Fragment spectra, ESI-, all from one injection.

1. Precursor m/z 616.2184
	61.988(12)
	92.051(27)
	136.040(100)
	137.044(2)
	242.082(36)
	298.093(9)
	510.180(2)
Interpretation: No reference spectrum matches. No formula scored well. Fragments with one fitting formula: 136.040 C7H6NO2-, 92.051 C6H6N-. Energy setting: 27.5.

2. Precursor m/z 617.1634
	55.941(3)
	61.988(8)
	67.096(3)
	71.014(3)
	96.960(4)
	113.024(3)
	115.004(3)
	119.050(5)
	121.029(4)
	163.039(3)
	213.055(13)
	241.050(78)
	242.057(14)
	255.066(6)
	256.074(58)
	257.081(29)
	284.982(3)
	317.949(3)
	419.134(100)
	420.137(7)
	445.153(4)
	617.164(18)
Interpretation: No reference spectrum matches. Candidate ion formulas, none certain: C20H35N4O14P2-, score 0.12. Fragments with one fitting formula: 119.050 C8H7O-. Energy setting: 27.5.

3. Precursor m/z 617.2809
	59.014(3)
	60.993(16) <CHO3->
	61.988(7)
	88.004(4)
	88.988(100) <C2HO4->
	89.024(29) <C3H5O3->
Interpretation: Best ion formula, uncertain: C29H45O14-. Energy setting: 27.5.

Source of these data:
Species named by the depositors: Bletilla striata
Mass spectrometer: Q Exactive
Data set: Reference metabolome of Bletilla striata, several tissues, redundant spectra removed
